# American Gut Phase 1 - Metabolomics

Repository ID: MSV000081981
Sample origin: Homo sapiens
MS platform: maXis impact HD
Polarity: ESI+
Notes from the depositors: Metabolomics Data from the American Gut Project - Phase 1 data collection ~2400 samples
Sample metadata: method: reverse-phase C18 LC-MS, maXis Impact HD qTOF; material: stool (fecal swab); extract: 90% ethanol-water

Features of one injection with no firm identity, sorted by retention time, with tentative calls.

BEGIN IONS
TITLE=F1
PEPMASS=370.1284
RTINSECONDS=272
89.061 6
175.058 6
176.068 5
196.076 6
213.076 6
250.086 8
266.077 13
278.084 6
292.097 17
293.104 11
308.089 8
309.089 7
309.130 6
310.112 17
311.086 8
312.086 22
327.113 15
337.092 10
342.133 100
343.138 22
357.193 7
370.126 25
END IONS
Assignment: Best ion formula, uncertain: C20H20NO6+.
Assigned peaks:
  370.126 = precursor
  342.133 = C19H20NO5+
  312.086 = C17H14NO5+
  308.089 = C18H14NO4+
  293.104 = C18H15NO3+•
  292.097 = C18H14NO3+
  266.077 = C13H14O6+•
  250.086 = C16H12NO2+
  213.076 = C10H13O5+
  196.076 = C13H10NO+

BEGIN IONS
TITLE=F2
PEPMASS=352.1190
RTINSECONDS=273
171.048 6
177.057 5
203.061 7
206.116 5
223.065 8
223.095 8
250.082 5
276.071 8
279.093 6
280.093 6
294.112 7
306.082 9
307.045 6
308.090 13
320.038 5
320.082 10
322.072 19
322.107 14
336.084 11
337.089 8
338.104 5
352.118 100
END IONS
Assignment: Best ion formula, uncertain: C20H18NO5+.

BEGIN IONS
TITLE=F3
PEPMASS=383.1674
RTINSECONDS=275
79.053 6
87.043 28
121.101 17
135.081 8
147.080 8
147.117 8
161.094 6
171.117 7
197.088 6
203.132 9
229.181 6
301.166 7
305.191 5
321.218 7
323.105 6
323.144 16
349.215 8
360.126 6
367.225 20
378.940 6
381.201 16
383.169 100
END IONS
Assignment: Best ion formula, uncertain: C17H28NaO8+. This scan alone may not settle the call.

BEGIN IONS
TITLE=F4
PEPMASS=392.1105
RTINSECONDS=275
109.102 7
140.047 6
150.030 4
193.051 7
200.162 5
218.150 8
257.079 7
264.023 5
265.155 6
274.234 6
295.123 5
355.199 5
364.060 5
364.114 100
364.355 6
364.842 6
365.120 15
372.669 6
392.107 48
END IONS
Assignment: Best ion formula, uncertain: C20H19NNaO6+.
Assigned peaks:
  392.107 = precursor
  364.114 = C19H19NNaO5+
  150.030 = C9H5NNa+
  140.047 = C8H7NNa+
  109.102 = C8H13+

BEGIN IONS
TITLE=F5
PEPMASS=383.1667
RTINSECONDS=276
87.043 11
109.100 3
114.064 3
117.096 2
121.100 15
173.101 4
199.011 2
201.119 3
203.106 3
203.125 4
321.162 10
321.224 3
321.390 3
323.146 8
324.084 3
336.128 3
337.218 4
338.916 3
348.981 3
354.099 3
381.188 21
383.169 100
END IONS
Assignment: Best ion formula, uncertain: C17H28NaO8+. This scan alone may not settle the call.

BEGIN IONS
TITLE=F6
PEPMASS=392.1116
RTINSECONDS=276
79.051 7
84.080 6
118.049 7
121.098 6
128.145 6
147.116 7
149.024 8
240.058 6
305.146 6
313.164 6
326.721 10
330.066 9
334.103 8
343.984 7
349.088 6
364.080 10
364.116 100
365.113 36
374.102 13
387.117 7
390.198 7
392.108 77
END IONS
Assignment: Likely formula C20H19NO6 ([M+Na]+, ion C20H19NNaO6+). This ion alone may not settle the call.
Assigned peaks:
  392.108 = precursor
  364.116 = C19H19NNaO5+
  364.080 = C18H15NNaO6+
  334.103 = C18H17NNaO4+
  147.116 = C11H15+
  118.049 = C4H8NO3+
  84.080 = C5H10N+

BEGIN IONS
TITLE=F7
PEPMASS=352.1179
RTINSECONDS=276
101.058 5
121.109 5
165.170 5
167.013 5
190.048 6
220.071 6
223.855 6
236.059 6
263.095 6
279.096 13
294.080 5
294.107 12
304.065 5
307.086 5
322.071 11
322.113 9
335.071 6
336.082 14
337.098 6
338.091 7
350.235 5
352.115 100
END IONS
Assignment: Best ion formula, uncertain: C20H18NO5+.

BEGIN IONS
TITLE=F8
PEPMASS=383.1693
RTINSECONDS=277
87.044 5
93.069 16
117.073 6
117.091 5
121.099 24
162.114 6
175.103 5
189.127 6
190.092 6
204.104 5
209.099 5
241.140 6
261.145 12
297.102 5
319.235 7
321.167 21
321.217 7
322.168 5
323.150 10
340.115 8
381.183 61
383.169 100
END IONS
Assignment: Best ion formula, uncertain: C17H28NaO8+. This scan alone may not settle the call.

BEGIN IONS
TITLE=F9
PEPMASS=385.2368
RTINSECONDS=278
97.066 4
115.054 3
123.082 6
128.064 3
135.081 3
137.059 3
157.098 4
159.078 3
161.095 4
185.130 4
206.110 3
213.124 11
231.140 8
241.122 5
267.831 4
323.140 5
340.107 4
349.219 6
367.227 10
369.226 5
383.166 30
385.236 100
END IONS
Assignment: The ion is C24H33O4+. This scan alone may not settle the call.

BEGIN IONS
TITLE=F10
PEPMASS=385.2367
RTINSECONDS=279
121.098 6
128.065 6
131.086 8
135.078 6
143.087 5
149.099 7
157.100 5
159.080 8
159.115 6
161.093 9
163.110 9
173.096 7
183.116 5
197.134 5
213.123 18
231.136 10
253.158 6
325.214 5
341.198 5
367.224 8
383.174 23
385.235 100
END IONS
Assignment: Best ion formula, uncertain: C24H33O4+.

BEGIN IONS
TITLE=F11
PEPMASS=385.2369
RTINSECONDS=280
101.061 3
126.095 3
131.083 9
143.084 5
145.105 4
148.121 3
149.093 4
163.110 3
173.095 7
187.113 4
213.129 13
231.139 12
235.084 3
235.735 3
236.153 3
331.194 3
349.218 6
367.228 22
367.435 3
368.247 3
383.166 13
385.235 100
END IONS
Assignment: The ion is C24H33O4+. This scan alone may not settle the call.

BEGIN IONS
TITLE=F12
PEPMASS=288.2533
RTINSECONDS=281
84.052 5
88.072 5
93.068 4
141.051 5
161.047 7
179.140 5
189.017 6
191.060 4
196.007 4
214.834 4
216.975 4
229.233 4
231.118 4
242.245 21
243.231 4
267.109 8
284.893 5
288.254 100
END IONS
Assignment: Best ion formula, uncertain: C16H34NO3+.

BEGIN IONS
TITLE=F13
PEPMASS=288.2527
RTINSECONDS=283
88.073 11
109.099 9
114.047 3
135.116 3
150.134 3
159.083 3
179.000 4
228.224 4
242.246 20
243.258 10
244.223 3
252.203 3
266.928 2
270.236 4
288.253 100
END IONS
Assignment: Best ion formula, uncertain: C16H34NO3+.

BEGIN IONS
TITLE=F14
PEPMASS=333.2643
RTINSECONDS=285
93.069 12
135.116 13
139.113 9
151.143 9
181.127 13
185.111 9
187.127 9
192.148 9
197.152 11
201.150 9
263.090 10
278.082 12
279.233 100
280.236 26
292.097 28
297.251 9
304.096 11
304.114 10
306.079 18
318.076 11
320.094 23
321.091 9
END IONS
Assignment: The ion is C18H37O5+. This scan alone may not settle the call. Some main peaks are unassigned, so the spectrum may be mixed.

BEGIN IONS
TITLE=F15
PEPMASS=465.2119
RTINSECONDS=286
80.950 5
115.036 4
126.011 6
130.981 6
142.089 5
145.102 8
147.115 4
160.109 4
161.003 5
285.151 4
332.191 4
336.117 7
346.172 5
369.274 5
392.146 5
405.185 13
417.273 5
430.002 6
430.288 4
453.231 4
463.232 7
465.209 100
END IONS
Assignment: Best ion formula, uncertain: C22H34NaO9+. This scan alone may not settle the call.

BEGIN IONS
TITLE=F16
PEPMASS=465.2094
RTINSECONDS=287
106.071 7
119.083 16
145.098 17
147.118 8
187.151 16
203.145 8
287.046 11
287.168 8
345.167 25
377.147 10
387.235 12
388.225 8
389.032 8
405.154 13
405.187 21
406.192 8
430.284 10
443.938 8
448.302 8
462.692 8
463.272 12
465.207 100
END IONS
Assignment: Best ion formula, uncertain: C22H34NaO9+. This scan alone may not settle the call.

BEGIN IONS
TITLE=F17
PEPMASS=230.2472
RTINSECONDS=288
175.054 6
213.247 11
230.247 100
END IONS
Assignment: Best ion formula, uncertain: C14H32NO+. This scan alone may not settle the call.

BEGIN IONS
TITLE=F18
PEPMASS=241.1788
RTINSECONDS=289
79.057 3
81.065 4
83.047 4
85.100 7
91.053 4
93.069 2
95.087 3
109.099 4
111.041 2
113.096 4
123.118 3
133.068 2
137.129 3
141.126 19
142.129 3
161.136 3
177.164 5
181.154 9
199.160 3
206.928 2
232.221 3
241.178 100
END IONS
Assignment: Mass differences fit CH2O2 + H2O to 177.164. By mass alone: 123.118 C9H15+, 93.069 C7H9+, 85.100 C6H13+.

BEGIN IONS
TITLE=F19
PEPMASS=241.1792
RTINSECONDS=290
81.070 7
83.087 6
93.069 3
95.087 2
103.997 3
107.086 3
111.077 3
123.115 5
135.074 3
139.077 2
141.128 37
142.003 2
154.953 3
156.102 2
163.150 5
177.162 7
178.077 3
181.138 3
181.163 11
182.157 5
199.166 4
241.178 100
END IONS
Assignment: The ion is C14H25O3+. This scan alone may not settle the call.
Assigned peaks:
  241.178 = precursor
  141.128 = C9H17O+
  107.086 = C8H11+
  93.069 = C7H9+
  81.070 = C6H9+

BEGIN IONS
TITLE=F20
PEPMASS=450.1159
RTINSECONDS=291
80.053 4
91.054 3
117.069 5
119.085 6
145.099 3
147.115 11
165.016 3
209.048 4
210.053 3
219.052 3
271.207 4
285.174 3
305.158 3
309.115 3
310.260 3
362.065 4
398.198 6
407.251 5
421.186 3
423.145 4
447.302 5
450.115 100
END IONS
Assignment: By mass alone: 119.085 C9H11+, 91.054 C7H7+. Commonly read as 91.054 (benzyl or tropylium), though other structures fit.

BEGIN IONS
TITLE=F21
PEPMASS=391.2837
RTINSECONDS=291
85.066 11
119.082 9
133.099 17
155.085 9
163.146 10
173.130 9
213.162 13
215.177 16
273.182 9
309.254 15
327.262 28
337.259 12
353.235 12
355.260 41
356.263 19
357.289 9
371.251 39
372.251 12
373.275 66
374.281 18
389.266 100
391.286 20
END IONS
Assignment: The ion is C24H39O4+.

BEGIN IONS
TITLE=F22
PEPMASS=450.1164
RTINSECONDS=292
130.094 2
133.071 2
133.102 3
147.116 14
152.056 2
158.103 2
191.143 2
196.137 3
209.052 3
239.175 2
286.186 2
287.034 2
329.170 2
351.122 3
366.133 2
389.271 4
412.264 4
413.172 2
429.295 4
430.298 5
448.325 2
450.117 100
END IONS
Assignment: By mass alone: 147.116 C11H15+, 133.102 C10H13+.
